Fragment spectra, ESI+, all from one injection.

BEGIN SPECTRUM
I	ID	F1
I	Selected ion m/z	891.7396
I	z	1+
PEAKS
891.7409: 1000 "precursor"
611.5026: 40
589.5192: 39
135.1177: 26 "C10H15+"
123.1174: 31 "C9H15+"
121.1017: 37 "C9H13+"
109.1019: 56 "C8H13+"
102.1283: 275
97.1019: 29 "C7H13+"
95.0861: 111 "C7H11+"
88.1127: 115
85.1017: 66 "C6H13+"
83.0861: 59 "C6H11+"
81.0706: 133 "C6H9+"
79.0550: 25 "C6H7+"
74.0972: 189
69.0707: 60 "C5H9+"
67.0550: 93 "C5H7+"
END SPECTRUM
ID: The ion is C56H100NaO6+. Confidence 0.97. Observed at 12.9 min.

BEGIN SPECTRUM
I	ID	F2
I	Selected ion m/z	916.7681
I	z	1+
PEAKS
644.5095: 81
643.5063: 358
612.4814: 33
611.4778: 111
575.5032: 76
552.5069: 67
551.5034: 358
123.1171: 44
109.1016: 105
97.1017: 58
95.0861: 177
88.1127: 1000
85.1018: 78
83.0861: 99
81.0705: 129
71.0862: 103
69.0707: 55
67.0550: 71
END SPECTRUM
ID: Small ions: 109.1016 C8H13+, 97.1017 C7H13+, 95.0861 C7H11+, 88.1127 C5H14N+, 85.1018 C6H13+, 83.0861 C6H11+, 81.0705 C6H9+, 71.0862 C5H11+, 69.0707 C5H9+, 67.0550 C5H7+. Observed at 12.8 min.

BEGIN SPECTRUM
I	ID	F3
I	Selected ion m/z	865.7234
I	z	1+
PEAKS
865.7255: 1000 "precursor"
563.5026: 43
561.4871: 30
123.1169: 31 "C9H15+"
121.1017: 38 "C9H13+"
109.1016: 70 "C8H13+"
97.1019: 33 "C7H13+"
95.0861: 128 "C7H11+"
93.0704: 43 "C7H9+"
88.1127: 65
85.1017: 34 "C6H13+"
83.0862: 60 "C6H11+"
81.0706: 119 "C6H9+"
79.0548: 35 "C6H7+"
74.0972: 173
71.0863: 47 "C5H11+"
69.0707: 67 "C5H9+"
67.0550: 78 "C5H7+"
END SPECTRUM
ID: The ion is C54H98NaO6+. Confidence 0.97. Observed at 12.9 min.

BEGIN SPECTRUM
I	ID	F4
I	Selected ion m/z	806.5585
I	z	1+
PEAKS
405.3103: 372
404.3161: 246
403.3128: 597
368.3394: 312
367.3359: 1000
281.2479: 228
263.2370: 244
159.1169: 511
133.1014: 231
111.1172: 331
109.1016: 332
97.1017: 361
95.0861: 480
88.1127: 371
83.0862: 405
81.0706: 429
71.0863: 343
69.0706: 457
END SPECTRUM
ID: Small ions: 159.1169 C12H15+, 133.1014 C10H13+, 111.1172 C8H15+, 109.1016 C8H13+, 97.1017 C7H13+, 95.0861 C7H11+, 88.1127 C5H14N+, 83.0862 C6H11+, 81.0706 C6H9+, 71.0863 C5H11+, 69.0706 C5H9+. Observed at 12.8 min.

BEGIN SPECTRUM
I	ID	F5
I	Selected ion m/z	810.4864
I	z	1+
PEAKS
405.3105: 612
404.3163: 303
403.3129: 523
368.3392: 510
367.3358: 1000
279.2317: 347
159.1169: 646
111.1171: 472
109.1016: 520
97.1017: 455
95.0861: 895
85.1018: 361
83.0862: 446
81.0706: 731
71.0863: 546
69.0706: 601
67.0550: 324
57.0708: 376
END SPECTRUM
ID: Small ions: 159.1169 C12H15+, 111.1171 C8H15+, 109.1016 C8H13+, 97.1017 C7H13+, 95.0861 C7H11+, 85.1018 C6H13+, 83.0862 C6H11+, 81.0706 C6H9+, 71.0863 C5H11+, 69.0706 C5H9+, 67.0550 C5H7+, 57.0708 C4H9+. Observed at 12.9 min.

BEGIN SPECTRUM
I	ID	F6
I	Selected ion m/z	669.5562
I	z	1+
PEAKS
669.5580: 1000 "precursor"
369.3527: 29
302.2178: 24
301.2138: 159 "C18H30NaO2+"
175.1485: 18 "C13H19+"
161.1325: 34 "C12H17+"
149.1330: 16 "C11H17+"
147.1171: 30 "C11H15+"
135.1175: 20 "C10H15+"
133.1017: 10 "C10H13+"
123.1171: 10 "C9H15+"
121.1014: 20 "C9H13+"
119.0858: 15 "C9H11+"
109.1018: 24 "C8H13+"
107.0861: 7 "C8H11+"
105.0702: 8 "C8H9+"
95.0863: 36 "C7H11+"
81.0706: 18 "C6H9+"
END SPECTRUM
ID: A weak lead: CE 18:3, C45H74O2, [M+Na]+. Confidence 0.54. Observed at 12.9 min.

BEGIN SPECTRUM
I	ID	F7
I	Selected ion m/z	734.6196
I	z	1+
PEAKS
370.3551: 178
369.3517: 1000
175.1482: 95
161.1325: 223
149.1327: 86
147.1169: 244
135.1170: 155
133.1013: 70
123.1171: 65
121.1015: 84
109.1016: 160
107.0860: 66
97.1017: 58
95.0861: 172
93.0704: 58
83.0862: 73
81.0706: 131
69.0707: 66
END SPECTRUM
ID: Small ions: 161.1325 C12H17+, 149.1327 C11H17+, 147.1169 C11H15+, 135.1170 C10H15+, 133.1013 C10H13+, 123.1171 C9H15+, 121.1015 C9H13+, 109.1016 C8H13+, 107.0860 C8H11+, 97.1017 C7H13+, 95.0861 C7H11+, 93.0704 C7H9+, 83.0862 C6H11+, 81.0706 C6H9+, 69.0707 C5H9+. Observed at 12.8 min.

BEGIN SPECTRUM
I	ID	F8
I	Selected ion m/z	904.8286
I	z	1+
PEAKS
103.1315: 34
102.1283: 1000
85.1019: 146 "C6H13+"
75.1005: 53
74.0972: 536
END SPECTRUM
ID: Tentative composition C57H110NO6+. Confidence 0.86. Observed at 12.7 min.

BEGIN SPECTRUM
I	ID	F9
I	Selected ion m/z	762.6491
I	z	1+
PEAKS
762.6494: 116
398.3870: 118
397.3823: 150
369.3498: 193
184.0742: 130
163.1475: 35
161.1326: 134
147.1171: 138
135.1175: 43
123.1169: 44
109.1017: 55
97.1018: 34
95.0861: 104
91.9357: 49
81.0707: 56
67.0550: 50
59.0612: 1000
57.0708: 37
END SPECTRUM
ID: Small ions: 161.1326 C12H17+, 147.1171 C11H15+, 109.1017 C8H13+, 95.0861 C7H11+, 81.0707 C6H9+, 67.0550 C5H7+, 59.0612 C2H7N2+. Observed at 12.8 min.

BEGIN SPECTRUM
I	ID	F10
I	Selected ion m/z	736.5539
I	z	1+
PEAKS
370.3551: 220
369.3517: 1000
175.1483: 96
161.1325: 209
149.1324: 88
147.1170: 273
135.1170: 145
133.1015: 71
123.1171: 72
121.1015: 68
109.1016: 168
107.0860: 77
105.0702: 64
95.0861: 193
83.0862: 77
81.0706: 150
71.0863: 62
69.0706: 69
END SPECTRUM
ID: Small ions: 161.1325 C12H17+, 149.1324 C11H17+, 147.1170 C11H15+, 135.1170 C10H15+, 133.1015 C10H13+, 123.1171 C9H15+, 121.1015 C9H13+, 109.1016 C8H13+, 107.0860 C8H11+, 105.0702 C8H9+, 95.0861 C7H11+, 83.0862 C6H11+, 81.0706 C6H9+, 71.0863 C5H11+, 69.0706 C5H9+. Observed at 12.9 min.

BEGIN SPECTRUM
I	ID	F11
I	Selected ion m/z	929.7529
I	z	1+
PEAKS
929.7573: 1000 "precursor"
673.5234: 29 "C43H70NaO4+"
647.5040: 24
135.1176: 24 "C10H15+"
109.1020: 29 "C8H13+"
107.0861: 29 "C8H11+"
97.1021: 26 "C7H13+"
95.0861: 68 "C7H11+"
93.0704: 42 "C7H9+"
91.0549: 34 "C7H7+"
88.1127: 209
85.1017: 25 "C6H13+"
83.0862: 34 "C6H11+"
81.0707: 63 "C6H9+"
74.0972: 193
71.0863: 25 "C5H11+"
69.0707: 34 "C5H9+"
67.0551: 66 "C5H7+"
END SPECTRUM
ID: The ion is C59H102NaO6+. Likely class: Glycerolipids. Confidence 0.90. Observed at 12.9 min.

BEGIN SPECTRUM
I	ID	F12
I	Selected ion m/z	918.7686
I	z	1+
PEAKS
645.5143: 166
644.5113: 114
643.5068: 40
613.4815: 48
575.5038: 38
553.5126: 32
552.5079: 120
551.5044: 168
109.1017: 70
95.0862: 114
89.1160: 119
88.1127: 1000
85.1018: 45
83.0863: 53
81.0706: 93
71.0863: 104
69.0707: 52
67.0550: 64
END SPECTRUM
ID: Small ions: 109.1017 C8H13+, 95.0862 C7H11+, 88.1127 C5H14N+, 83.0863 C6H11+, 81.0706 C6H9+, 71.0863 C5H11+, 69.0707 C5H9+, 67.0550 C5H7+. Observed at 12.8 min.

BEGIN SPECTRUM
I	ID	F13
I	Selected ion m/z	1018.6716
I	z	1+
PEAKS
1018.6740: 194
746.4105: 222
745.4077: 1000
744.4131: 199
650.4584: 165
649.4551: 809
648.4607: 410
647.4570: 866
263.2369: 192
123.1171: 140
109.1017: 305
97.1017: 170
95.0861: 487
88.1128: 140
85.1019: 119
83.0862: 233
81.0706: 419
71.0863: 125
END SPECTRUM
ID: Small ions: 123.1171 C9H15+, 109.1017 C8H13+, 97.1017 C7H13+, 95.0861 C7H11+, 88.1128 C5H14N+, 85.1019 C6H13+, 83.0862 C6H11+, 81.0706 C6H9+, 71.0863 C5H11+. Observed at 12.7 min.

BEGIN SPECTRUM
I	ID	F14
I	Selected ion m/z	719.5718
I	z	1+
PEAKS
719.5738: 1000 "precursor"
370.3570: 20
369.3526: 42
352.2353: 30
351.2293: 254 "C22H32NaO2+"
161.1321: 41
149.1328: 12 "C11H17+"
147.1171: 34 "C11H15+"
135.1173: 30 "C10H15+"
119.0862: 11 "C9H11+"
109.1017: 37 "C8H13+"
107.0861: 11 "C8H11+"
97.1018: 11 "C7H13+"
95.0862: 61 "C7H11+"
83.0862: 12 "C6H11+"
81.0706: 42 "C6H9+"
69.0706: 14 "C5H9+"
67.0551: 12 "C5H7+"
END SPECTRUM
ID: A weak lead: CE 22:6, C49H76O2, [M+Na]+. Confidence 0.70. Observed at 12.9 min.

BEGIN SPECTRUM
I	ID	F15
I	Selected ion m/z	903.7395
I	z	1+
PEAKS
903.7415: 1000 "precursor"
623.5007: 46 "C39H68NaO4+"
621.4871: 37
604.5293: 40
603.5254: 39
602.5196: 38
601.5172: 64 "C37H70NaO4+"
121.1015: 39 "C9H13+"
109.1016: 60 "C8H13+"
107.0861: 35 "C8H11+"
95.0861: 137 "C7H11+"
93.0705: 44 "C7H9+"
83.0863: 42 "C6H11+"
81.0706: 152 "C6H9+"
79.0549: 43 "C6H7+"
74.0972: 184
69.0707: 60 "C5H9+"
67.0551: 126 "C5H7+"
END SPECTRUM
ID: Tentative composition C57H100NaO6+. Confidence 0.70. Observed at 12.8 min.

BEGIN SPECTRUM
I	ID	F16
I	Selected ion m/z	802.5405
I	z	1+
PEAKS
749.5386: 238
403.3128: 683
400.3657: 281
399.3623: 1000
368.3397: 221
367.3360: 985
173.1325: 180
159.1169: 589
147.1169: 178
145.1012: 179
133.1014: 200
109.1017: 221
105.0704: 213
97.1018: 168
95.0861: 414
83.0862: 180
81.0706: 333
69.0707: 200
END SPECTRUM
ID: Small ions: 159.1169 C12H15+, 147.1169 C11H15+, 145.1012 C11H13+, 133.1014 C10H13+, 109.1017 C8H13+, 105.0704 C8H9+, 97.1018 C7H13+, 95.0861 C7H11+, 83.0862 C6H11+, 81.0706 C6H9+, 69.0707 C5H9+. Observed at 12.8 min.

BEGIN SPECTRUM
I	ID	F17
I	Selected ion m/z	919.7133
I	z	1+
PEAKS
919.7147: 931 "precursor"
647.4352: 215
646.4344: 244
645.4315: 313
552.5085: 202
551.5042: 329 "C33H68NaO4+"
109.1016: 182 "C8H13+"
102.1283: 373
95.0860: 315 "C7H11+"
93.0705: 95 "C7H9+"
89.1160: 180
88.1127: 1000
85.1019: 183 "C6H13+"
83.0862: 124 "C6H11+"
81.0707: 270 "C6H9+"
71.0863: 212 "C5H11+"
69.0707: 112 "C5H9+"
67.0551: 204 "C5H7+"
END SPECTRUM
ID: Tentative composition C55H101KNaO6+. This ion alone may not settle the call. Confidence 0.55. Observed at 12.8 min.

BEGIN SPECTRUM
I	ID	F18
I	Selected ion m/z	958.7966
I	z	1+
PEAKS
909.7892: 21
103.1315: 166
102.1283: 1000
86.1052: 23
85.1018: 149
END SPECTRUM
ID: Small ions: 102.1283 C6H16N+, 85.1018 C6H13+. Observed at 12.8 min.

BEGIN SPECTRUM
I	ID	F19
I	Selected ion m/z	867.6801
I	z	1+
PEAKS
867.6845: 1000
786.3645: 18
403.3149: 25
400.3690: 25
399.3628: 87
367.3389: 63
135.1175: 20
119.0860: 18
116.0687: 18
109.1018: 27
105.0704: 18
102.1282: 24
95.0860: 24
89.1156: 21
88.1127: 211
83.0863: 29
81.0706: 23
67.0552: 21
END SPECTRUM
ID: Tentative composition C53H96KO6+. This ion alone may not settle the call. Observed at 12.8 min.

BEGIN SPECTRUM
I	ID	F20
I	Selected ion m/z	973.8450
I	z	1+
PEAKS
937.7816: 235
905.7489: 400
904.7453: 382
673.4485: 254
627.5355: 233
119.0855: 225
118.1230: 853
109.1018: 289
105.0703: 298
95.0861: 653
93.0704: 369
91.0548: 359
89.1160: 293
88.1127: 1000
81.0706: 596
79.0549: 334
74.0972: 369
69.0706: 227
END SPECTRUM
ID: Small ions: 119.0855 C9H11+, 118.1230 C6H16NO+, 109.1018 C8H13+, 105.0703 C8H9+, 95.0861 C7H11+, 93.0704 C7H9+, 91.0548 C7H7+, 88.1127 C5H14N+, 81.0706 C6H9+, 79.0549 C6H7+, 74.0972 C4H12N+, 69.0706 C5H9+. Often a marker: 91.0548 (benzyl or tropylium); isomers are possible. Observed at 12.8 min.

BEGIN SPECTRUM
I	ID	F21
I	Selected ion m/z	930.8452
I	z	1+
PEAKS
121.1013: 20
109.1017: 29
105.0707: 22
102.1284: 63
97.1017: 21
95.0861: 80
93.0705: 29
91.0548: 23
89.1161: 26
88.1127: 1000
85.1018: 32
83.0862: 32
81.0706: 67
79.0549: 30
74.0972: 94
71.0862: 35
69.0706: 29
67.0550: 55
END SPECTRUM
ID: Small ions: 102.1284 C6H16N+, 95.0861 C7H11+, 88.1127 C5H14N+, 81.0706 C6H9+, 74.0972 C4H12N+, 67.0550 C5H7+. Observed at 12.9 min.

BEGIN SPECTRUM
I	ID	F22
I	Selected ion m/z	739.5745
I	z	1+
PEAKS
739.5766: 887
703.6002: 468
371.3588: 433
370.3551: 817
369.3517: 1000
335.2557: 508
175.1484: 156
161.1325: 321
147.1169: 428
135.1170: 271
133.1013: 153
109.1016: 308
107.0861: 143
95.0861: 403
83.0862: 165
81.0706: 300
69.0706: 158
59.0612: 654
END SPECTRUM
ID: Losses from the precursor: HCl to 703.6002. Small ions: 161.1325 C12H17+, 147.1169 C11H15+, 135.1170 C10H15+, 133.1013 C10H13+, 109.1016 C8H13+, 107.0861 C8H11+, 95.0861 C7H11+, 83.0862 C6H11+, 81.0706 C6H9+, 69.0706 C5H9+, 59.0612 C2H7N2+. Observed at 12.9 min.

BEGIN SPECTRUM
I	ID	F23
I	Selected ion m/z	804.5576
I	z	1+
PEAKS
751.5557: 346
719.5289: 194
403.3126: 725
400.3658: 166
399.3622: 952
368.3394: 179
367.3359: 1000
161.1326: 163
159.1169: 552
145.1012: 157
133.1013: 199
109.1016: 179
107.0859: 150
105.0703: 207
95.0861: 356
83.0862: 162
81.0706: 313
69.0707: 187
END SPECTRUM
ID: Small ions: 161.1326 C12H17+, 159.1169 C12H15+, 145.1012 C11H13+, 133.1013 C10H13+, 109.1016 C8H13+, 107.0859 C8H11+, 105.0703 C8H9+, 95.0861 C7H11+, 83.0862 C6H11+, 81.0706 C6H9+, 69.0707 C5H9+. Observed at 12.9 min.

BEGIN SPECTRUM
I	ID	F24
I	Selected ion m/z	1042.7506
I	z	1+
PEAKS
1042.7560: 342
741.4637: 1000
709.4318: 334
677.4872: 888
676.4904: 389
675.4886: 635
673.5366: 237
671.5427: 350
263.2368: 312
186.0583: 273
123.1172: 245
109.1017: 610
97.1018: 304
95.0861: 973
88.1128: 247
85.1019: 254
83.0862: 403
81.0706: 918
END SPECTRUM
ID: Small ions: 123.1172 C9H15+, 109.1017 C8H13+, 97.1018 C7H13+, 95.0861 C7H11+, 88.1128 C5H14N+, 85.1019 C6H13+, 83.0862 C6H11+, 81.0706 C6H9+. Observed at 12.8 min.

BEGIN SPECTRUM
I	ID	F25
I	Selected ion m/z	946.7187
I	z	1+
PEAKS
878.7286: 187
877.7245: 141
673.4498: 152
649.4559: 83 "C34H65O11+"
578.5225: 91
577.5184: 105 "C37H69O4+"
576.5075: 66
575.5046: 114 "C37H67O4+"
109.1016: 121 "C8H13+"
95.0862: 254 "C7H11+"
93.0704: 87 "C7H9+"
89.1160: 275
88.1127: 1000 "C5H14N+"
83.0862: 101 "C6H11+"
81.0706: 231 "C6H9+"
71.0863: 82 "C5H11+"
69.0706: 108 "C5H9+"
67.0551: 143 "C5H7+"
END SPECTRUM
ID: Tentative composition C52H100NO13+. The call may need more than this one scan. Confidence 0.66. Observed at 12.8 min.

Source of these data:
Organism: Homo sapiens
This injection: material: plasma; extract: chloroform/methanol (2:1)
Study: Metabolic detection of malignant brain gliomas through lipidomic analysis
